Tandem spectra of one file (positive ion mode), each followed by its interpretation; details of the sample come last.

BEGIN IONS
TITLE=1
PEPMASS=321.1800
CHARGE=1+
55.055 22 C4H7+
69.070 13 C5H9+
81.070 25 C6H9+
83.086 22 C6H11+
93.070 18 C7H9+
95.049 17 C6H7O+
95.086 18 C7H11+
108.081 54 C7H10N+
109.101 15 C8H13+
119.086 15 C9H11+
121.102 17 C9H13+
126.091 47 C7H12NO+
136.076 25 C8H10NO+
137.097 16 C9H13O+
145.102 15 C11H13+
150.091 82 C9H12NO+
168.102 100 C9H14NO2+
178.086 51 C10H12NO2+
196.098 27 C10H14NO3+
261.148 53 C16H21O3+
275.176 35 C16H23N2O2+
303.170 31 C17H23N2O3+
END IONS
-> C17H25N2O4+; most likely C17H24N2O4 as [M+H]+. No structure assigned. This scan alone may not settle the call. Estimated probability 0.79. Elutes at 221 s.

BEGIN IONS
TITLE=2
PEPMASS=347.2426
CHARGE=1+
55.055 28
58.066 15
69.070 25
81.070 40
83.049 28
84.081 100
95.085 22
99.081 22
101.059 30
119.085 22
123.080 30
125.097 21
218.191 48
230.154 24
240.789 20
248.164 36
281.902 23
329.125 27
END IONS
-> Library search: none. Formula: undetermined. By mass alone: 123.080 C8H11O+, 119.085 C9H11+, 99.081 C6H11O+, 95.085 C7H11+, 84.081 C5H10N+, 83.049 C5H7O+, 81.070 C6H9+, 69.070 C5H9+, 58.066 C3H8N+, 55.055 C4H7+. Commonly read as 84.081 (lysine or pipecolate immonium), though other structures fit. Elutes at 215 s.

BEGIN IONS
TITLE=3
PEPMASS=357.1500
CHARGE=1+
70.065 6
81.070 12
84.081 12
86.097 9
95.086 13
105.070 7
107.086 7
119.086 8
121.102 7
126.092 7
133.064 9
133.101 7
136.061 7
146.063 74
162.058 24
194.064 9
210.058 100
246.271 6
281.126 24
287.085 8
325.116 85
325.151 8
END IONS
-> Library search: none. Formula: undetermined. By mass alone: 133.101 C10H13+, 126.092 C7H12NO+, 121.102 C9H13+, 119.086 C9H11+, 107.086 C8H11+, 105.070 C8H9+, 95.086 C7H11+, 86.097 C5H12N+, 84.081 C5H10N+, 81.070 C6H9+, 70.065 C4H8N+. Elutes at 215 s.

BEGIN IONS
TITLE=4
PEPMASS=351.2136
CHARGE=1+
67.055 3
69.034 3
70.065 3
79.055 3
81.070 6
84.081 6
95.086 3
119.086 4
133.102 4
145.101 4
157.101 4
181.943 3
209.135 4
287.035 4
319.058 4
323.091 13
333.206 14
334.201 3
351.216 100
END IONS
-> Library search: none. Formula: undetermined. By mass alone: 157.101 C12H13+, 145.101 C11H13+, 133.102 C10H13+, 119.086 C9H11+, 95.086 C7H11+, 84.081 C5H10N+, 81.070 C6H9+, 79.055 C6H7+, 70.065 C4H8N+, 69.034 C4H5O+, 67.055 C5H7+. Commonly read as 84.081 (lysine or pipecolate immonium), 70.065 (proline immonium), though other structures fit. Elutes at 222 s.

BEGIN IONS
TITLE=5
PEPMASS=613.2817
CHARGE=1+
81.070 3
126.022 36 C2H8NO3S+
159.117 3
185.132 3
199.148 8 C15H19+
208.064 14 C7H14NO4S+
209.133 17
211.149 3
213.164 9 C16H21+
225.164 3
227.145 13
227.180 8 C17H23+
241.195 3
319.243 18
320.244 3
337.253 51
462.204 4
462.267 100
463.272 14
480.278 22
498.287 15
516.295 4
END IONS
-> The ion is C26H49N2O10S2+. Estimated probability 0.99. Elutes at 219 s.

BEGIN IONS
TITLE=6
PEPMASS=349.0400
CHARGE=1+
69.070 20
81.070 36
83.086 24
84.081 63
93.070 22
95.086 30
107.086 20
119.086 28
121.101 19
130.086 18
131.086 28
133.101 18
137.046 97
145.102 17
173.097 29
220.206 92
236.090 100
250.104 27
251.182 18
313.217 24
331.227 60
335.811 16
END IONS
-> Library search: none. Formula: undetermined. By mass alone: 133.101 C10H13+, 131.086 C10H11+, 130.086 C6H12NO2+, 121.101 C9H13+, 119.086 C9H11+, 107.086 C8H11+, 95.086 C7H11+, 93.070 C7H9+, 84.081 C5H10N+, 83.086 C6H11+, 81.070 C6H9+, 69.070 C5H9+. Commonly read as 84.081 (lysine or pipecolate immonium), though other structures fit. Elutes at 217 s.

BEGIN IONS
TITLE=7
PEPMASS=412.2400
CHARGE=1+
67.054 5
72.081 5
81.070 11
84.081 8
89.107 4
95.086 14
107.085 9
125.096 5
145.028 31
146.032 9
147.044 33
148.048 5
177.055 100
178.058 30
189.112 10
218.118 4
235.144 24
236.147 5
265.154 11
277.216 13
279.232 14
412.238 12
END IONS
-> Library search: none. Formula: undetermined. By mass alone: 107.085 C8H11+, 95.086 C7H11+, 84.081 C5H10N+, 81.070 C6H9+, 72.081 C4H10N+, 67.054 C5H7+. Elutes at 222 s.

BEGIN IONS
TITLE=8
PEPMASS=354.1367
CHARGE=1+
70.065 2
81.070 3
84.081 3
95.086 2
107.086 2
133.101 3
145.101 2
211.112 16 C15H15O+
227.106 3
228.110 6
229.122 100 C15H17O2+
230.126 3
307.108 2
335.234 2
END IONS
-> Best ion formula, uncertain: C17H24NO5S+. Estimated probability 0.57. Elutes at 215 s.

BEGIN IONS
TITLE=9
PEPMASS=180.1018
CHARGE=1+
56.965 25
67.055 2 C5H7+
79.054 4 C6H7+
80.050 2 C5H6N+
81.070 5 C6H9+
91.054 2 C7H7+
93.070 6 C7H9+
97.065 2 C6H9O+
97.991 10
116.002 5
116.972 2
119.086 8 C9H11+
120.081 16 C8H10N+
121.065 2 C8H9O+
121.089 10 C8H11N+•
121.101 8 C9H13+
124.076 2 C7H10NO+
133.101 5
136.112 4 C9H14N+
138.091 17 C8H12NO+
162.092 5 C10H12NO+
180.102 100 C10H14NO2+ precursor
END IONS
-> The ion is C10H14NO2+. Estimated probability 0.99. Elutes at 221 s.

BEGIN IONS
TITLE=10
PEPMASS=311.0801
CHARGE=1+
65.039 2
68.050 9 C4H6N+
92.049 6 C6H6N+ (*c1ccc(N)cc1)
108.044 49 C6H6NO+
109.048 6
110.060 2
127.050 3
154.061 4 C6H8N3O2+ (*Nc1cc(OC)nc(OC)n1)
155.069 6
156.011 73 C6H6NO2S+ (*S(=O)(=O)c1ccc(N)cc1)
156.077 100 C6H10N3O2+ (*Nc1cc(OC)nc(OC)n1)
157.015 9
157.081 11
158.007 2
173.058 5
218.023 12 C6H8N3O4S+ (*S(=O)(=O)Nc1cc(OC)nc(OC)n1)
230.080 4
236.033 3
245.103 19 C12H13N4O2+
246.106 5
311.080 81 C12H15N4O4S+ precursor
END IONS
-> [M+H]+ of C12H14N4O4S, probably Sulfadimethoxine, COc1cc(NS(=O)(=O)c2ccc(N)cc2)nc(OC)n1. Estimated probability 0.79. Elutes at 216 s.
Structure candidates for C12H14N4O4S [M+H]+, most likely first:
Sulfadimethoxine, COc1cc(NS(=O)(=O)c2ccc(N)cc2)nc(OC)n1 (79%)
sulphamoprine, COc1cc(OC)nc(NS(=O)(=O)c2ccc(N)cc2)n1 (9%)
Sulfadoxine, COc1ncnc(NS(=O)(=O)c2ccc(N)cc2)c1OC (5%)
something else (7%)

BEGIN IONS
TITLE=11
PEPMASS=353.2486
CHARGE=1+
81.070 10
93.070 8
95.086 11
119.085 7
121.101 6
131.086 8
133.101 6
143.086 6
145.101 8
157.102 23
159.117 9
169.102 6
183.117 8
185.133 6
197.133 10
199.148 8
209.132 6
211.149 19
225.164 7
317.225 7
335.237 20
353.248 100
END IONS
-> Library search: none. Formula: undetermined. By mass alone: 169.102 C13H13+, 159.117 C12H15+, 157.102 C12H13+, 145.101 C11H13+, 143.086 C11H11+, 133.101 C10H13+, 131.086 C10H11+, 121.101 C9H13+, 119.085 C9H11+, 95.086 C7H11+, 93.070 C7H9+, 81.070 C6H9+. Elutes at 218 s.

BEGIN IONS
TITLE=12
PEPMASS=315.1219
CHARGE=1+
105.070 4 C8H9+
107.049 27 C7H7O+
121.065 4
123.044 16 C7H7O2+
133.065 100 C9H9O+
134.068 4
145.065 5 C10H9O+
149.060 33 C9H9O2+
161.060 2
165.055 8 C9H9O3+
203.070 2
251.107 3
261.091 4
264.078 2
279.101 15 C18H15O3+
297.112 17 C18H17O4+
315.121 5 C18H19O5+ precursor
END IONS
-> [M+H]+ of C18H18O5; a weak lead is 6-Hydroxyenterolactone, O=C1OCC(Cc2cccc(O)c2)C1Cc1cc(O)ccc1O or something close to it. Class: Furanoid lignans. Estimated probability 0.52. Elutes at 214 s.
Structure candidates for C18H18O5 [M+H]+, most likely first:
5-Hydroxyenterolactone, O=C1OCC(Cc2cccc(O)c2)C1Cc1cc(O)cc(O)c1 (26%)
4'-Hydroxyenterolactone, O=C1OCC(Cc2ccc(O)c(O)c2)C1Cc1cccc(O)c1 (10%)
4-Hydroxyenterolactone, O=C1OCC(Cc2cccc(O)c2)C1Cc1ccc(O)c(O)c1 (8%)
6'-Hydroxyenterolactone, O=C1OCC(Cc2cc(O)ccc2O)C1Cc1cccc(O)c1 (4%)
6-Hydroxyenterolactone, O=C1OCC(Cc2cccc(O)c2)C1Cc1cc(O)ccc1O (4%)
something else (48%)

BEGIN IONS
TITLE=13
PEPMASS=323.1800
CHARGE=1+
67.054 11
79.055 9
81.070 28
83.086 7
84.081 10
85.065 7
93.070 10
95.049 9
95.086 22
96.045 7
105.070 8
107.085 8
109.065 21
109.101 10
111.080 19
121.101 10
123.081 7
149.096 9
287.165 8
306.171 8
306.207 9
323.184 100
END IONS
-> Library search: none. Candidate ion formulas, none certain: C13H27N2O7+ (score 0.10, explains 87%). By mass alone: 123.081 C8H11O+, 121.101 C9H13+, 109.101 C8H13+, 109.065 C7H9O+, 107.085 C8H11+, 105.070 C8H9+, 96.045 C5H6NO+, 95.086 C7H11+, 95.049 C6H7O+, 93.070 C7H9+, 85.065 C5H9O+, 84.081 C5H10N+, 83.086 C6H11+, 81.070 C6H9+, 79.055 C6H7+, 67.054 C5H7+. Commonly read as 84.081 (lysine or pipecolate immonium), though other structures fit. Elutes at 216 s.

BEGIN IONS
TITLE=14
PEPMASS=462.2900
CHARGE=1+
56.050 13 C3H6N+
70.065 4 C4H8N+
71.086 5 C5H11+
81.070 5 C6H9+
86.096 5 C5H12N+
93.070 5 C7H9+
95.086 4 C7H11+
97.101 5 C7H13+
102.055 7 C4H8NO2+
104.053 53 C4H10NS+
125.096 7 C8H13O+
126.022 7 C2H8NO3S+
133.032 48 C5H9O2S+
133.101 4 C10H13+
150.058 100 C5H12NO2S+
159.028 13 C6H7O5+
159.118 4 C12H15+
161.132 5 C12H17+
189.112 4 C9H17O4+
202.084 11
287.200 5
337.257 4 C21H37OS+
END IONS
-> Best ion formula, uncertain: C23H44NO6S+. Estimated probability 0.72. Elutes at 214 s.

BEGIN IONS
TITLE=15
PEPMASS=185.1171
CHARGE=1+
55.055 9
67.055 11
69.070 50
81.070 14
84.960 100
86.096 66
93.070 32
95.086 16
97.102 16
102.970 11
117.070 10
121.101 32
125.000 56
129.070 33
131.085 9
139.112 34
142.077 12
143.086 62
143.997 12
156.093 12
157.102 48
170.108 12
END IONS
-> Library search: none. Formula: undetermined. Precursor loses CH2O2 to 139.112, CH2O2 + H2O to 121.101. By mass alone: 139.112 C9H15O+, 121.101 C9H13+, 97.102 C7H13+, 95.086 C7H11+, 93.070 C7H9+, 81.070 C6H9+, 69.070 C5H9+, 67.055 C5H7+, 55.055 C4H7+. Elutes at 222 s.

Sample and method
Source: Mus musculus
Instrument: Q Exactive
Preparation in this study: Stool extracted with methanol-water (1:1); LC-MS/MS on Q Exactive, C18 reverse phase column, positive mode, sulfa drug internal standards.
Sample metadata: treatment: MV; sleep: sleep deprivation; extract: methanol-water (1:1); material: stool; method: C18 reverse phase, positive mode, Q Exactive; time: necropsy; latitude and longitude as deposited: 42.06 N, 87.67 W; strain: C57BL/6N
Title: ONR Primary - Stool
